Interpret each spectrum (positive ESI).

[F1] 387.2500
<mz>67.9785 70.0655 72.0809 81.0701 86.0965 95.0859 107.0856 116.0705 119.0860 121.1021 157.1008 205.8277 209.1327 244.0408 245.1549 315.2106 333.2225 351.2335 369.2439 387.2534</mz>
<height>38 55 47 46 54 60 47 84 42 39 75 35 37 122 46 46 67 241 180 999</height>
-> Fragments with one fitting formula: 157.1008 C12H13+, 121.1021 C9H13+, 119.0860 C9H11+, 116.0705 C5H10NO2+, 107.0856 C8H11+, 95.0859 C7H11+, 86.0965 C5H12N+, 81.0701 C6H9+, 72.0809 C4H10N+, 70.0655 C4H8N+. Eluted at 4.4 min.

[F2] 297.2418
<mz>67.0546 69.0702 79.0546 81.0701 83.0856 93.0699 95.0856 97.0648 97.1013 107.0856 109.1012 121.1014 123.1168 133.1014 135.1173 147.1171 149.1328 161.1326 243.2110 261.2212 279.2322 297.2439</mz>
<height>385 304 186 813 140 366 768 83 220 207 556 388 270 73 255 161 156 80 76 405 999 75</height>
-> Tentatively the lipid FA 18:1;O2 (C18H34O4, [M+H-H2O]+). Eluted at 4.3 min.
Annotated peaks: 67.0546 = C5H7+; 69.0702 = C5H9+; 79.0546 = C6H7+; 81.0701 = C6H9+; 83.0856 = C6H11+; 93.0699 = C7H9+; 95.0856 = C7H11+; 97.0648 = C6H9O+; 97.1013 = C7H13+; 107.0856 = C8H11+; 109.1012 = C8H13+; 121.1014 = C9H13+; 123.1168 = C9H15+; 133.1014 = C10H13+; 135.1173 = C10H15+; 147.1171 = C11H15+; 149.1328 = C11H17+; 161.1326 = C12H17+; 243.2110 = C18H27+; 261.2212 = C18H29O+; 279.2322 = C18H31O2+; 297.2439 = C18H33O3+ precursor

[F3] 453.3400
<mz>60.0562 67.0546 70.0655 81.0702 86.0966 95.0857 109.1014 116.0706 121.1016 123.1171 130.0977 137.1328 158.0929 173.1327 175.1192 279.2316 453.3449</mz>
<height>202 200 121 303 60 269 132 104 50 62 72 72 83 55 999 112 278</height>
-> Fragments with one fitting formula: 173.1327 C13H17+, 137.1328 C10H17+, 130.0977 C5H12N3O+, 123.1171 C9H15+, 116.0706 C5H10NO2+, 109.1014 C8H13+, 95.0857 C7H11+, 86.0966 C5H12N+, 81.0702 C6H9+, 70.0655 C4H8N+, 67.0546 C5H7+. Eluted at 4.4 min.

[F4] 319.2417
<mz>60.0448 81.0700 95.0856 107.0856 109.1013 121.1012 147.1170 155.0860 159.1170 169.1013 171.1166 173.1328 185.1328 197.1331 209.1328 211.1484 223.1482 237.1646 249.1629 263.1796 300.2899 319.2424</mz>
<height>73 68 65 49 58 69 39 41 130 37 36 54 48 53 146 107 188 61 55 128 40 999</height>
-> Tentative composition C24H31+. This scan alone may not settle the call. Eluted at 4.5 min.
Annotated peaks: 81.0700 = C6H9+; 95.0856 = C7H11+; 107.0856 = C8H11+; 109.1013 = C8H13+; 121.1012 = C9H13+; 147.1170 = C11H15+; 155.0860 = C12H11+; 159.1170 = C12H15+; 169.1013 = C13H13+; 171.1166 = C13H15+; 173.1328 = C13H17+; 185.1328 = C14H17+; 197.1331 = C15H17+; 209.1328 = C16H17+; 211.1484 = C16H19+; 223.1482 = C17H19+; 237.1646 = C18H21+; 249.1629 = C19H21+; 263.1796 = C20H23+; 319.2424 = C24H31+ precursor

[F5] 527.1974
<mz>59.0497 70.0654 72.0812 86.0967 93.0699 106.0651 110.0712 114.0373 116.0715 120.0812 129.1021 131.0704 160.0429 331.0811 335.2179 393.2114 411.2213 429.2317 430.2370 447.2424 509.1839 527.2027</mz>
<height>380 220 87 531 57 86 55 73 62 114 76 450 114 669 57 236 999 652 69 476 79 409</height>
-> Mass differences fit SO3 to 447.2424. Fragments with one fitting formula: 131.0704 C6H11O3+, 120.0812 C8H10N+, 116.0715 C5H10NO2+, 110.0712 C5H8N3+, 106.0651 C7H8N+, 93.0699 C7H9+, 86.0967 C5H12N+, 72.0812 C4H10N+, 70.0654 C4H8N+, 59.0497 C3H7O+. Eluted at 4.3 min.

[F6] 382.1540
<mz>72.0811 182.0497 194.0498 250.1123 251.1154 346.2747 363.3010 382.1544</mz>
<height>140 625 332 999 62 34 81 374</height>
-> Likely CSc1nc(NCC=C(C)C)c2ncn(C3OC(CO)C(O)C3O)c2n1 (C16H23N5O4S, [M+H]+). Likely class: Purine nucleosides. Eluted at 4.3 min.
Annotated peaks: 72.0811 = C4H10N+; 182.0497 = C6H8N5S+; 194.0498 = C7H8N5S+; 250.1123 = C11H16N5S+; 382.1544 = C16H24N5O4S+ precursor
Ranked candidates for C16H23N5O4S [M+H]+: CSc1nc(NCC=C(C)C)c2ncn(C3OC(CO)C(O)C3O)c2n1: 73%; none of these: 27%

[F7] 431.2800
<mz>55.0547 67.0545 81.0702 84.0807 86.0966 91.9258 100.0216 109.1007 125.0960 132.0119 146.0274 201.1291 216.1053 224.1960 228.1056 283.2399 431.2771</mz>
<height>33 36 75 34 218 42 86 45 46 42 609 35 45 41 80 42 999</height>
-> Fragments with one fitting formula: 109.1007 C8H13+, 86.0966 C5H12N+, 84.0807 C5H10N+, 81.0702 C6H9+, 67.0545 C5H7+, 55.0547 C4H7+. Eluted at 4.4 min.

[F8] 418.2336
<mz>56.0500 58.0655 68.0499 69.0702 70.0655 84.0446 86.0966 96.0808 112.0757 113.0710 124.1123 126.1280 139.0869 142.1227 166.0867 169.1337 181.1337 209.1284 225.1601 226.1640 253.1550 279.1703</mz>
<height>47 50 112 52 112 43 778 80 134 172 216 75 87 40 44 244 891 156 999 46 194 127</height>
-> Tentative formulas, best first: C22H32N3O5+ (97% of fragment height). If right, neutral C22H31N3O5, [M+H]+. Assuming C22H32N3O5+: assigned ions: 279.1703 C15H23N2O3+, 253.1550 C13H21N2O3+, 225.1601 C12H21N2O2+, 209.1284 C11H17N2O2+, 181.1337 C10H17N2O+, 169.1337 C9H17N2O+, 166.0867 C9H12NO2+, 142.1227 C8H16NO+, 139.0869 C7H11N2O+, 126.1280 C8H16N+, 124.1123 C8H14N+, 113.0710 C5H9N2O+, 112.0757 C6H10NO+, 96.0808 C6H10N+, 86.0966 C5H12N+, 84.0446 C4H6NO+, 70.0655 C4H8N+, 69.0702 C5H9+, 68.0499 C4H6N+, 58.0655 C3H8N+, 56.0500 C3H6N+. Eluted at 4.3 min.

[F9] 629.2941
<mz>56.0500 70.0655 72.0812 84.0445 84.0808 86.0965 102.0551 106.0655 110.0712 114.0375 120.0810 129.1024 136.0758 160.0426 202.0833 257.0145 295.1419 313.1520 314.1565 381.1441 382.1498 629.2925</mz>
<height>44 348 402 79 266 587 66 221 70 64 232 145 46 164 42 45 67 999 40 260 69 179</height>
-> Likely formula C33H42N4O7 ([M+Na]+, ion C33H42N4NaO7+). Likely class: Tetrapyrroles and derivatives. This ion alone may not settle the call. Eluted at 4.4 min.
Annotated peaks: 56.0500 = C3H6N+; 70.0655 = C4H8N+; 72.0812 = C4H10N+; 84.0445 = C4H6NO+; 84.0808 = C5H10N+; 86.0965 = C5H12N+; 102.0551 = C4H8NO2+; 106.0655 = C7H8N+; 110.0712 = C5H8N3+; 120.0810 = C8H10N+; 136.0758 = C8H10NO+; 629.2925 = C33H42N4NaO7+ precursor

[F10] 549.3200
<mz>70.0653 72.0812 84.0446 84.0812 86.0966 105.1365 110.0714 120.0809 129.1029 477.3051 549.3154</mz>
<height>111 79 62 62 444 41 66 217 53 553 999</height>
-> Fragments with one fitting formula: 120.0809 C8H10N+, 110.0714 C5H8N3+, 86.0966 C5H12N+, 84.0812 C5H10N+, 84.0446 C4H6NO+, 72.0812 C4H10N+, 70.0653 C4H8N+. Eluted at 4.4 min.

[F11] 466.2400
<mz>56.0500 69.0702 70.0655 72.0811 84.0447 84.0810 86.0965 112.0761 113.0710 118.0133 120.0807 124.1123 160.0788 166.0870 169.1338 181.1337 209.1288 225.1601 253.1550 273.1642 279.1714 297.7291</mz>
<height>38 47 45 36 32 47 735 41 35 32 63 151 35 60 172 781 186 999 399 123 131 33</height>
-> Fragments with one fitting formula: 169.1338 C9H17N2O+, 166.0870 C9H12NO2+, 124.1123 C8H14N+, 120.0807 C8H10N+, 86.0965 C5H12N+. Eluted at 4.3 min.

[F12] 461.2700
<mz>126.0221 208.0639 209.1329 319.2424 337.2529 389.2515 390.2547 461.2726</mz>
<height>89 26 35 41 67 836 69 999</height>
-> Tentative composition C21H42NaO9+. This scan alone may not settle the call. Eluted at 4.2 min.
Annotated peaks: 209.1329 = C16H17+; 389.2515 = C18H38NaO7+; 461.2726 = C21H42NaO9+ precursor
Ranked candidates for C21H42O9 [M+Na]+: CC(O)COC(C)COC(C)COC(C)COC(C)COC(C)COCCC(=O)O: 15%; CC(O)COC(C)COC(C)COC(C)COC(C)COC(C)COC(C)C(=O)O (in silico): 7%; none of these: 78%

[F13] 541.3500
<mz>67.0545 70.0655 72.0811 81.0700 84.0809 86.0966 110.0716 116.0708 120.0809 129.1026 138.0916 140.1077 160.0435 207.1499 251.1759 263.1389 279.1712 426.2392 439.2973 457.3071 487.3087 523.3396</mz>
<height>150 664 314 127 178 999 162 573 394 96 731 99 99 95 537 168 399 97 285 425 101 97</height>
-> Tentative composition C28H49N2O8+. This ion alone may not settle the call. Eluted at 4.4 min.
Annotated peaks: 67.0545 = C5H7+; 70.0655 = C4H8N+; 72.0811 = C4H10N+; 81.0700 = C6H9+; 84.0809 = C5H10N+; 86.0966 = C5H12N+; 116.0708 = C5H10NO2+; 120.0809 = C8H10N+; 138.0916 = C8H12NO+; 140.1077 = C8H14NO+; 207.1499 = C12H19N2O+; 251.1759 = C14H23N2O2+; 263.1389 = C14H19N2O3+; 279.1712 = C15H23N2O3+; 439.2973 = C27H39N2O3+; 457.3071 = C27H41N2O4+; 523.3396 = C28H47N2O7+

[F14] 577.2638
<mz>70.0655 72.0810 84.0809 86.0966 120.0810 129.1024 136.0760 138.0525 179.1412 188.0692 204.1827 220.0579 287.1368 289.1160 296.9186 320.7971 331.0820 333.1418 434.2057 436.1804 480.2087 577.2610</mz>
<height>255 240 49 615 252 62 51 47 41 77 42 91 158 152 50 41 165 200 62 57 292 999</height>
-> Fragments with one fitting formula: 136.0760 C8H10NO+, 120.0810 C8H10N+, 86.0966 C5H12N+, 84.0809 C5H10N+, 72.0810 C4H10N+, 70.0655 C4H8N+. Eluted at 4.3 min.

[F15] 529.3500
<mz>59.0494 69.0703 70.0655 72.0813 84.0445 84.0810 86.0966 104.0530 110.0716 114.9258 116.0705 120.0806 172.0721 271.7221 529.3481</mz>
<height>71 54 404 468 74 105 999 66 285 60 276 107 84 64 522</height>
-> Fragments with one fitting formula: 120.0806 C8H10N+, 116.0705 C5H10NO2+, 86.0966 C5H12N+, 84.0810 C5H10N+, 84.0445 C4H6NO+, 72.0813 C4H10N+, 70.0655 C4H8N+, 69.0703 C5H9+, 59.0494 C3H7O+. Eluted at 4.4 min.

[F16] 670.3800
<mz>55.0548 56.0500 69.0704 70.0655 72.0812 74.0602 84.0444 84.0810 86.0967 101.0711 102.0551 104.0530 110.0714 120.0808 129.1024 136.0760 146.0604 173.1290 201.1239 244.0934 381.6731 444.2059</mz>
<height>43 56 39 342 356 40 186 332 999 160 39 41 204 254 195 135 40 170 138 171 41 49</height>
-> Likely formula C34H55NO12 ([M+H]+, ion C34H56NO12+). Likely class: Fatty Acyls. This scan alone may not settle the call. Eluted at 4.6 min.
Annotated peaks: 55.0548 = C4H7+; 56.0500 = C3H6N+; 70.0655 = C4H8N+; 72.0812 = C4H10N+; 74.0602 = C3H8NO+; 84.0444 = C4H6NO+; 84.0810 = C5H10N+; 86.0967 = C5H12N+; 120.0808 = C8H10N+; 136.0760 = C8H10NO+; 244.0934 = C11H16O6+•
Ranked candidates for C34H55NO12 [M+H]+: C[N+](C)(C)CC(CC(=O)[O-])OC(=O)CCCCCCCCCCCCCCc1cc(O)cc(OC2OC(C(=O)O)C(O)C(O)C2O)c1 (in silico): 18%; none of these: 82%

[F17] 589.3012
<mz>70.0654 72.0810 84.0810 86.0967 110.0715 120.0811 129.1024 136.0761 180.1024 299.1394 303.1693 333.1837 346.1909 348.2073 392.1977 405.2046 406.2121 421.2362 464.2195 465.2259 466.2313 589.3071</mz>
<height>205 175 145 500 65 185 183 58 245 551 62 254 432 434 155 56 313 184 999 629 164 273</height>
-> Tentative composition C33H41N4O6+. Eluted at 4.3 min.
Annotated peaks: 70.0654 = C4H8N+; 72.0810 = C4H10N+; 84.0810 = C5H10N+; 86.0967 = C5H12N+; 110.0715 = C5H8N3+; 120.0811 = C8H10N+; 136.0761 = C8H10NO+; 180.1024 = C10H14NO2+; 299.1394 = C17H19N2O3+; 303.1693 = C17H23N2O3+; 346.1909 = C22H24N3O+; 348.2073 = C22H26N3O+; 392.1977 = C23H26N3O3+; 406.2121 = C24H28N3O3+; 464.2195 = C26H30N3O5+; 589.3071 = C33H41N4O6+ precursor
Ranked candidates for C33H40N4O6 [M+H]+: CC=C1C(=CC2=NC(=Cc3[nH]c(CC4NC(=O)C(CC)=C4C)c(C)c3CCC(=O)O)C(CCC(=O)O)=C2C)NC(=O)C1C (in silico): 11%; none of these: 89%

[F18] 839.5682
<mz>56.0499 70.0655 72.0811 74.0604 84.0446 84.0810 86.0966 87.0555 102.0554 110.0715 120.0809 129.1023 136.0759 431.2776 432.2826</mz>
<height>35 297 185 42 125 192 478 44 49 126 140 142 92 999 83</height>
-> Fragments with one fitting formula: 136.0759 C8H10NO+, 120.0809 C8H10N+, 110.0715 C5H8N3+, 86.0966 C5H12N+, 84.0810 C5H10N+, 84.0446 C4H6NO+, 72.0811 C4H10N+, 70.0655 C4H8N+. Eluted at 4.5 min.

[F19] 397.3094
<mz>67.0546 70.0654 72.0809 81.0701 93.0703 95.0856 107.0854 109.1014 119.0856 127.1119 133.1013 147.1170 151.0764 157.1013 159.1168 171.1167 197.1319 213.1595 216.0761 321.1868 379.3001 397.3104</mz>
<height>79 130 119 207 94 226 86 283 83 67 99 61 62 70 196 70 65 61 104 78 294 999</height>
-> Mass differences fit H2O to 379.3001. Fragments with one fitting formula: 171.1167 C13H15+, 159.1168 C12H15+, 157.1013 C12H13+, 151.0764 C9H11O2+, 147.1170 C11H15+, 133.1013 C10H13+, 127.1119 C8H15O+, 119.0856 C9H11+, 109.1014 C8H13+, 107.0854 C8H11+, 95.0856 C7H11+, 93.0703 C7H9+, 81.0701 C6H9+, 72.0809 C4H10N+, 70.0654 C4H8N+, 67.0546 C5H7+. Eluted at 4.4 min.

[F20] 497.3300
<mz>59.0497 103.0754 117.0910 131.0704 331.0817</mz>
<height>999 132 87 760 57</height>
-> Likely formula C24H48O10 ([M+H]+, ion C24H49O10+). Eluted at 4.6 min.
Annotated peaks: 59.0497 = C3H7O+; 103.0754 = C5H11O2+; 117.0910 = C6H13O2+; 131.0704 = C6H11O3+
Ranked candidates for C24H48O10 [M+H]+: CC(O)COC(C)COC(C)COC(C)COC(C)COC(C)COC(C)COC(C)C(=O)O (in silico): 18%; CC(O)COC(C)COC(C)COC(C)C(=O)OC(C)COC(C)COC(C)COC(C)CO: 5%; CC(O)COC(C)COC(C)COC(C)COC(C)COC(C)COC(C)COCCC(=O)O: 4%; none of these: 73%

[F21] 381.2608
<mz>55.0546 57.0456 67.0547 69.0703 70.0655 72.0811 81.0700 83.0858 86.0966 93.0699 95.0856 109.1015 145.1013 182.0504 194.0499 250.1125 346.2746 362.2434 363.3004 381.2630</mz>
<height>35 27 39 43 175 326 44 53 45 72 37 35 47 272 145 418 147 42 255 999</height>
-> Fragments with one fitting formula: 145.1013 C11H13+, 109.1015 C8H13+, 95.0856 C7H11+, 93.0699 C7H9+, 86.0966 C5H12N+, 83.0858 C6H11+, 81.0700 C6H9+, 72.0811 C4H10N+, 70.0655 C4H8N+, 69.0703 C5H9+, 67.0547 C5H7+, 57.0456 C2H5N2+, 55.0546 C4H7+. Eluted at 4.3 min.

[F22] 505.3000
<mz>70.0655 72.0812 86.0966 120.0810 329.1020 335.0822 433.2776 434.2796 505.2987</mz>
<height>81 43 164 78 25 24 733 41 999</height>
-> Fragments with one fitting formula: 120.0810 C8H10N+, 86.0966 C5H12N+, 72.0812 C4H10N+, 70.0655 C4H8N+. Eluted at 4.3 min.

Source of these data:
Organism: Mus musculus
Acquired on: Q Exactive
Method: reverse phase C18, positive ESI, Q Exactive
Material: caecum
Extract: methanol-water (1:1)
Study: ABX 3D Mouse Plates 1-16
